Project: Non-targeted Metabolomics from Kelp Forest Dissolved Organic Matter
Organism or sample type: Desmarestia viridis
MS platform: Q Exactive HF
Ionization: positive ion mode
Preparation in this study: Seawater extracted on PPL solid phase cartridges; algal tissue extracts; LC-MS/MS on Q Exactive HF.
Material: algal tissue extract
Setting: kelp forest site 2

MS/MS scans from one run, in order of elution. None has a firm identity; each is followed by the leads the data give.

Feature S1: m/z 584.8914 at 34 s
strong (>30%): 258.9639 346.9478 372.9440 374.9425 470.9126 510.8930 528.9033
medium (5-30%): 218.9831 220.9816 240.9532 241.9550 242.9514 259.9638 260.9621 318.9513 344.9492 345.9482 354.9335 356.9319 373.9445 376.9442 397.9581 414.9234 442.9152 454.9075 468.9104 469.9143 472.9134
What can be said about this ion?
Reads as inorganic or metal-containing ion. Confidence 0.80.

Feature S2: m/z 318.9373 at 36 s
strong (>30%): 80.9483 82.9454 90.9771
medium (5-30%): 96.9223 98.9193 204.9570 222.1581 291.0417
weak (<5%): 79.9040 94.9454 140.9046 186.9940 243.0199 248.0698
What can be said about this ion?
Reads as inorganic or metal-containing ion. Confidence 0.80.

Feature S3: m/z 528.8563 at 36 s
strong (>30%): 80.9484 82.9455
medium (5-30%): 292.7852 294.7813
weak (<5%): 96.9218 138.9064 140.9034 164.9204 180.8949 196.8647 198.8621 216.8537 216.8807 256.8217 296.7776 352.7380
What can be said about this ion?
Reads as inorganic or metal-containing ion. Confidence 0.80.

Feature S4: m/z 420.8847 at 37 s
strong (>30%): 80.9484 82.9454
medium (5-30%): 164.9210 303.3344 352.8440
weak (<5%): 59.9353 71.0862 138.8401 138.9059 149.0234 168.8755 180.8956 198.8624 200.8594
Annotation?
Reads as inorganic or metal-containing ion. Confidence 0.80.

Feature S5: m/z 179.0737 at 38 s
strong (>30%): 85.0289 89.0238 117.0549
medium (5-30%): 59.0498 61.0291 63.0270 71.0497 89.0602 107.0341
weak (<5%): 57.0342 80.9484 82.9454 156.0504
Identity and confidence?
C7H15O3S+; most likely C7H15O3S as [M]+. No structure assigned. A better scan would help confirm this. Confidence 0.82.
Candidates for C7H15O3S [M]+, with the chance of each: 4-dimethylsulfonio-2-methoxybutyrate, COC(CC[S+](C)C)C(=O)O (19%) | COC(=O)C(O)CC[S+](C)C (in silico) (14%) | something else (67%)

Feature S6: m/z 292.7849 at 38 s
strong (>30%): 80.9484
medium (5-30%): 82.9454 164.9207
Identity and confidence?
Reads as inorganic or metal-containing ion. Confidence 0.80.

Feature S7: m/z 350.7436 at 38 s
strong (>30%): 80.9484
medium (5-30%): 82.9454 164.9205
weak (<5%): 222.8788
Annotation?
Reads as inorganic or metal-containing ion. Confidence 0.80.

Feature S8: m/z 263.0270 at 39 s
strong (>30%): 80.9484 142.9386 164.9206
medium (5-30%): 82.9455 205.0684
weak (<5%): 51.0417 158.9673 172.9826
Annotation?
Reads as inorganic or metal-containing ion. Confidence 0.80.

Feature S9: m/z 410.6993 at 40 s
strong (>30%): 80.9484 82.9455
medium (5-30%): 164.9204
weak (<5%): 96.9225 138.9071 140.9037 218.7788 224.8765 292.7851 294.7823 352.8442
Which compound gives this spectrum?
Reads as inorganic or metal-containing ion. Confidence 0.80.

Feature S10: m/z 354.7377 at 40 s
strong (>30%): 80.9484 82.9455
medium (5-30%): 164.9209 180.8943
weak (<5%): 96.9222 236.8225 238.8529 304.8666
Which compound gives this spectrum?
Reads as inorganic or metal-containing ion. Confidence 0.80.

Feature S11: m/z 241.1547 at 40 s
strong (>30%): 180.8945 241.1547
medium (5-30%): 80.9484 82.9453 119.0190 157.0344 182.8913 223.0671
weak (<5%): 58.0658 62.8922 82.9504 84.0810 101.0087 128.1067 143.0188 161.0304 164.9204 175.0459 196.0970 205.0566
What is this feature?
Mass differences fit C2H7N to 196.0970. Best ion formula, uncertain: C12H21N2O3+. Another ion of the same compound would help confirm this.

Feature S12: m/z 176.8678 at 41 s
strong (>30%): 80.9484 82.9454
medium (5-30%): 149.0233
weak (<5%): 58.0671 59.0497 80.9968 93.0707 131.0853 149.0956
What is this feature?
Reads as inorganic or metal-containing ion. Confidence 0.80.

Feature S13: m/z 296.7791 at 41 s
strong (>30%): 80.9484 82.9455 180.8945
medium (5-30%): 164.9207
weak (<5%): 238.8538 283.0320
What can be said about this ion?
Reads as inorganic or metal-containing ion. Confidence 0.80.

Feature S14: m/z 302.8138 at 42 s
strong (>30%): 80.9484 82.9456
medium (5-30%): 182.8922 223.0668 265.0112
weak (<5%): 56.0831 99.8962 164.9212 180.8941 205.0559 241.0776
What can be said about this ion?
Reads as inorganic or metal-containing ion. Confidence 0.80.

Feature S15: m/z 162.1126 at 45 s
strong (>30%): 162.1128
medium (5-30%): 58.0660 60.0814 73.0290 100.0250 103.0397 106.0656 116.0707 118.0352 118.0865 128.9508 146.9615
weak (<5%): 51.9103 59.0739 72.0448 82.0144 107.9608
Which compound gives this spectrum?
Mass differences fit C2H6O to 116.0707, C3H9N to 103.0397. Best ion formula, uncertain: C7H16NO3+.
